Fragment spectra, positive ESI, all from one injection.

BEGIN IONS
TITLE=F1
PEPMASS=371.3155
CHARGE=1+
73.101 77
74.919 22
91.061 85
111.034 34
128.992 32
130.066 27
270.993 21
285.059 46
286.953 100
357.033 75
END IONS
Best ion formula, uncertain: C22H43O4+. Some main peaks are unassigned, so the spectrum may be mixed. Elutes at 3468 s.

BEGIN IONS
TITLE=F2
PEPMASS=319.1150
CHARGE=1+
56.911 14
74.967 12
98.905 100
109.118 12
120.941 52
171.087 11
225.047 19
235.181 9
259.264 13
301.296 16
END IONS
No formula scored well. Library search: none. Elutes at 3468 s.

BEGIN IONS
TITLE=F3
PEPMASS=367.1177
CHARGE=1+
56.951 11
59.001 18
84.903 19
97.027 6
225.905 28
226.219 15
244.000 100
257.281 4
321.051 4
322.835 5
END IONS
Best ion formula, uncertain: C21H19O6+. Elutes at 3469 s.

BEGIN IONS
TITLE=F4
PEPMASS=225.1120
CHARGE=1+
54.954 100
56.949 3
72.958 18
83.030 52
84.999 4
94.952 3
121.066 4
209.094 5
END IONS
Composition C12H17O4+; not identified further. This scan alone may not settle the call. Some main peaks are unassigned, so the spectrum may be mixed. Elutes at 3469 s.

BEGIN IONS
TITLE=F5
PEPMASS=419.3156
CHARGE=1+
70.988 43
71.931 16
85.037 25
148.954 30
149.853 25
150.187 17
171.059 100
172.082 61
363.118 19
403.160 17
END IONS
Best ion formula, uncertain: C26H43O4+. This scan alone may not settle the call. Some main peaks are unassigned, so the spectrum may be mixed. Elutes at 3469 s.

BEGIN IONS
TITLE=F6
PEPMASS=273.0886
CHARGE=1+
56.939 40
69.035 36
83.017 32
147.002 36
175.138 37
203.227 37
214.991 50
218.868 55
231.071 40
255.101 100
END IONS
No formula scored well. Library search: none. Elutes at 3469 s.

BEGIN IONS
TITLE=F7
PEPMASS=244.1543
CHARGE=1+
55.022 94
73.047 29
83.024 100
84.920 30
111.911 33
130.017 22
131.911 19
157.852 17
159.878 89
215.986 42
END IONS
Best ion formula, uncertain: C12H22NO4+. Some main peaks are unassigned, so the spectrum may be mixed. Elutes at 3470 s.

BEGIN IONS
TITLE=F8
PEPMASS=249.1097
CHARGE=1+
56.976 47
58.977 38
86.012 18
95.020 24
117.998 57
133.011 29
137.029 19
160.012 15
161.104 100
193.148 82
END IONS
Best ion formula, uncertain: C12H18NaO4+. Another ion of the same compound would help confirm this. Some main peaks are unassigned, so the spectrum may be mixed. Elutes at 3470 s.

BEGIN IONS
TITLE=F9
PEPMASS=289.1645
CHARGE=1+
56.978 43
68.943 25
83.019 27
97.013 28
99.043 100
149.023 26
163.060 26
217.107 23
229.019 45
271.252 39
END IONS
Best ion formula, uncertain: C14H25O6+. Some main peaks are unassigned, so the spectrum may be mixed. Elutes at 3470 s.

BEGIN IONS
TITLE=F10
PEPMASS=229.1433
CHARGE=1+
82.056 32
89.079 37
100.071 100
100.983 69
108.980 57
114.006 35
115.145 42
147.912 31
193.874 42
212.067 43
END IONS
No formula scored well. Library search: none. Elutes at 3470 s.

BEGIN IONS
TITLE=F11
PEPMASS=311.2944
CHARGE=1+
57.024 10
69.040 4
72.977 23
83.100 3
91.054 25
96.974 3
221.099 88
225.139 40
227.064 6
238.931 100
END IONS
Best ion formula, uncertain: C20H39O2+. Some main peaks are unassigned, so the spectrum may be mixed. Elutes at 3470 s.

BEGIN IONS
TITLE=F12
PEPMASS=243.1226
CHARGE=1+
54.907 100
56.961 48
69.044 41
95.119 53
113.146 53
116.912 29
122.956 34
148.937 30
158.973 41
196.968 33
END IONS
Best ion formula, uncertain: C12H19O5+. Another ion of the same compound would help confirm this. Some main peaks are unassigned, so the spectrum may be mixed. Elutes at 3470 s.

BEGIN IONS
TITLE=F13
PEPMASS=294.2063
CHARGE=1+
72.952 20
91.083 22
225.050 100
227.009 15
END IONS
Best ion formula, uncertain: C17H28NO3+. Another ion of the same compound would help confirm this. Some main peaks are unassigned, so the spectrum may be mixed. Elutes at 3470 s.

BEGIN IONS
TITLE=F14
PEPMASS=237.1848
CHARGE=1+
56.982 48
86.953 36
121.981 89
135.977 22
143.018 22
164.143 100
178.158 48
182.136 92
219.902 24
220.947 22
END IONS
Best ion formula, uncertain: C15H25O2+. Some main peaks are unassigned, so the spectrum may be mixed. Elutes at 3470 s.

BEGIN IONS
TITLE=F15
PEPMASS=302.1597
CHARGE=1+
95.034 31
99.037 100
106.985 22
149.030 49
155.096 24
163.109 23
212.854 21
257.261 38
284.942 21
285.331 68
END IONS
Composition C14H24NO6+; not identified further. This scan alone may not settle the call. Some main peaks are unassigned, so the spectrum may be mixed. Elutes at 3470 s.

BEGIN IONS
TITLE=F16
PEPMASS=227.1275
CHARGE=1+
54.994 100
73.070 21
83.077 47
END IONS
Composition C12H19O4+; not identified further. This scan alone may not settle the call. Some main peaks are unassigned, so the spectrum may be mixed. Elutes at 3471 s.

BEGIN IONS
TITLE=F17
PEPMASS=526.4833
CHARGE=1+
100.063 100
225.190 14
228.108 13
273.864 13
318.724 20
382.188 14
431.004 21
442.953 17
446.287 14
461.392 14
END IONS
Best ion formula, uncertain: C32H64NO4+. This scan alone may not settle the call. Some main peaks are unassigned, so the spectrum may be mixed. Elutes at 3471 s.

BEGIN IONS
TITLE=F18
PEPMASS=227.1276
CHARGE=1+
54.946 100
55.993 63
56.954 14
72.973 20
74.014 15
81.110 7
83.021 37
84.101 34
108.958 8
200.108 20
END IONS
Composition C12H19O4+; not identified further. This scan alone may not settle the call. Some main peaks are unassigned, so the spectrum may be mixed. Elutes at 3472 s.

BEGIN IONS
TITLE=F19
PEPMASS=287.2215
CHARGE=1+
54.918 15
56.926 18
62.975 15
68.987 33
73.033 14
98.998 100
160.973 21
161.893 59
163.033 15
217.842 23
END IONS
Best ion formula, uncertain: C16H31O4+. This scan alone may not settle the call. Some main peaks are unassigned, so the spectrum may be mixed. Elutes at 3472 s.

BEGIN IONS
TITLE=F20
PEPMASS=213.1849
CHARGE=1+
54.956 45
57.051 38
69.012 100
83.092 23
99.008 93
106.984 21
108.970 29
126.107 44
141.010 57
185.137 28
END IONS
Best ion formula, uncertain: C13H25O2+. Some main peaks are unassigned, so the spectrum may be mixed. Elutes at 3472 s.

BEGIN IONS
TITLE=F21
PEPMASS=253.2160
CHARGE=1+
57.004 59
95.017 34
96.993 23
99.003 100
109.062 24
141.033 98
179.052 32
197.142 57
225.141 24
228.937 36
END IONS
No formula scored well. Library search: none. Elutes at 3472 s.

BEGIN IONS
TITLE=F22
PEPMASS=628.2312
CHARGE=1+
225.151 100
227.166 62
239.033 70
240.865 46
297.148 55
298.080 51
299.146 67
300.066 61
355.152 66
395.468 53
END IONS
No formula scored well. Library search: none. Elutes at 3472 s.

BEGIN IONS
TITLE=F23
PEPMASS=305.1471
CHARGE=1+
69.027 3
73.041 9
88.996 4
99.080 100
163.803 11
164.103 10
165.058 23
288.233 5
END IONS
Best ion formula, uncertain: C14H22N2NaO4+. This scan alone may not settle the call. Elutes at 3472 s.

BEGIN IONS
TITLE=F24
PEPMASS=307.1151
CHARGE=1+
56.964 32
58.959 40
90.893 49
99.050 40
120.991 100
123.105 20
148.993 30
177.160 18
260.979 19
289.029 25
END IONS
Best ion formula, uncertain: C14H20NaO6+. Another ion of the same compound would help confirm this. Some main peaks are unassigned, so the spectrum may be mixed. Elutes at 3472 s.

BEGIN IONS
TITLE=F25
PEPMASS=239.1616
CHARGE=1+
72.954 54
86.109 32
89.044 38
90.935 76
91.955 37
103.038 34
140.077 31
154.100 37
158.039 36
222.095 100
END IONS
No formula scored well. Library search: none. Elutes at 3473 s.

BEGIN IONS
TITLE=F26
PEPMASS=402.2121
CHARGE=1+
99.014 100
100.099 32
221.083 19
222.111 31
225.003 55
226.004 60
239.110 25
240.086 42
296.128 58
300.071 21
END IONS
Best ion formula, uncertain: C19H32NO8+. This scan alone may not settle the call. Some main peaks are unassigned, so the spectrum may be mixed. Elutes at 3473 s.

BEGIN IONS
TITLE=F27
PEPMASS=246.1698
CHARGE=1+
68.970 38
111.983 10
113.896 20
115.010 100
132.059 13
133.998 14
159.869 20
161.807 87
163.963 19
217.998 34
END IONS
Best ion formula, uncertain: C12H24NO4+. Some main peaks are unassigned, so the spectrum may be mixed. Elutes at 3473 s.

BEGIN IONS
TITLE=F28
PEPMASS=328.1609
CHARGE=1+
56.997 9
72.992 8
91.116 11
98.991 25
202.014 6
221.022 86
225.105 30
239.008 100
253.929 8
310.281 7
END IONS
No formula scored well. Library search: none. Elutes at 3473 s.

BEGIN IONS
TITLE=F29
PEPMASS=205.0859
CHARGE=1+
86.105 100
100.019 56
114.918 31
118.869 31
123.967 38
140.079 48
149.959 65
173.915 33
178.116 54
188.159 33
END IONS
Best ion formula, uncertain: C12H13O3+. This scan alone may not settle the call. Some main peaks are unassigned, so the spectrum may be mixed. Elutes at 3473 s.

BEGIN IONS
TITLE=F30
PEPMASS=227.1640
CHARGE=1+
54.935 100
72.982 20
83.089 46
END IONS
Composition C13H23O3+; not identified further. This scan alone may not settle the call. Some main peaks are unassigned, so the spectrum may be mixed. Elutes at 3473 s.

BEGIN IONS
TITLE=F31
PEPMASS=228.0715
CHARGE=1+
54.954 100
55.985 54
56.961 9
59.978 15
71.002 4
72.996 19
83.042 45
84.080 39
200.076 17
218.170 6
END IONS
Mass differences fit CO to 200.076. No formula scored well. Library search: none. Elutes at 3473 s.

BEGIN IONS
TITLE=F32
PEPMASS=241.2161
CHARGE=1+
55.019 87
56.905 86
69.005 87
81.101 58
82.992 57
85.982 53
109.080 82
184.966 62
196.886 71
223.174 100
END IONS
Best ion formula, uncertain: C15H29O2+. Some main peaks are unassigned, so the spectrum may be mixed. Elutes at 3473 s.

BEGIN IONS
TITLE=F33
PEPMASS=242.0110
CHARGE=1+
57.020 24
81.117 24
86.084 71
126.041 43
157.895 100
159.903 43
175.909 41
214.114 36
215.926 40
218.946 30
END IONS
No formula scored well. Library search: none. Elutes at 3474 s.

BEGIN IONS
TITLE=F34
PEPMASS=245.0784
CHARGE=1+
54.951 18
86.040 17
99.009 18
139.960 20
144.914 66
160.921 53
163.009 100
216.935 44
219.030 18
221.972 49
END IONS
Best ion formula, uncertain: C12H14NaO4+. Some main peaks are unassigned, so the spectrum may be mixed. Elutes at 3474 s.

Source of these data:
Sample origin: Homo sapiens
Mass spectrometer: Orbitrap Eclipse
Preparation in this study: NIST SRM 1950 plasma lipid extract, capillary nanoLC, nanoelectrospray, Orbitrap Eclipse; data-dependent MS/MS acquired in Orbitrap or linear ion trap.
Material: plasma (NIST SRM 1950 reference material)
Method: MS/MS in quadrupole linear ion trap
Data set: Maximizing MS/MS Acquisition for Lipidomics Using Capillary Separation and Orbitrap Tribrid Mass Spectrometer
Keywords: lipidomics, nanoLC, tribrid instrument
